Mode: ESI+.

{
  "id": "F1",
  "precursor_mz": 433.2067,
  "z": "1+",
  "peaks": [[83.050, 66, "C5H7O+"], [111.044, 138, "C6H7O2+"], [127.075, 45, "C7H11O2+"], [129.055, 49, "C6H9O3+"], [155.070, 1000], [156.073, 100], [173.081, 199, "C8H13O4+"], [217.107, 142, "C10H17O5+"], [389.180, 75, "C18H29O9+ (C2H4O lost)"], [433.206, 290, "C20H33O10+ precursor"]]
}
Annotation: Tentatively 1,4,7,14,17,20-hexaoxacyclohexacosane-8,13,21,26-tetrone, O=C1CCCCC(=O)OCCOCCOC(=O)CCCCC(=O)OCCOCCO1 (C20H32O10, [M+H]+). Class: Carboxylic acids and derivatives. Retention time: 4.0 min.
Structure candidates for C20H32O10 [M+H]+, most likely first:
  1,4,7,14,17,20-hexaoxacyclohexacosane-8,13,21,26-tetrone, O=C1CCCCC(=O)OCCOCCOC(=O)CCCCC(=O)OCCOCCO1: 0.67
  other: 0.33

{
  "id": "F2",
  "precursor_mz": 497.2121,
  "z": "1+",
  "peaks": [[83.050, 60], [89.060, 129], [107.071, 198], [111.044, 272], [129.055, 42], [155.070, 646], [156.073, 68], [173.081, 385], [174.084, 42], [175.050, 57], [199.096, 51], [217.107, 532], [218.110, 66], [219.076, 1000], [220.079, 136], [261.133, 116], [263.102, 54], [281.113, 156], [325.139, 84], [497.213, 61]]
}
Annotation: Likely magnesium adduct ion: MgC17H37N4O9S+. Retention time: 4.0 min.

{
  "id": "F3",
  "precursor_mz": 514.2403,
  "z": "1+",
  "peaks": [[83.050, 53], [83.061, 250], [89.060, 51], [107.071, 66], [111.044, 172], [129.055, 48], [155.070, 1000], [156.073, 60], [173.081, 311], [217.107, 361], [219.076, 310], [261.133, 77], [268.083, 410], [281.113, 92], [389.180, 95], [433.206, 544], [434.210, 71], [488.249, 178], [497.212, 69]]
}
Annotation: Fragments with one fitting formula: 107.071 C4H11O3+, 89.060 C4H9O2+, 83.061 C4H7N2+. Formula candidates: C23H36N3O10+ (92% of fragment height). Retention time: 4.0 min.

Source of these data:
Organism or sample type: Homo sapiens
Mass spectrometer: Q Exactive
Study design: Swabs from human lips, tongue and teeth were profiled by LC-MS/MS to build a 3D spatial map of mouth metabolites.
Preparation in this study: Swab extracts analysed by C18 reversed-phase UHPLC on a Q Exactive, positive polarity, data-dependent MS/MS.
Method: C18 RP-UHPLC, Q Exactive, positive mode
Material: mouth swab
Project: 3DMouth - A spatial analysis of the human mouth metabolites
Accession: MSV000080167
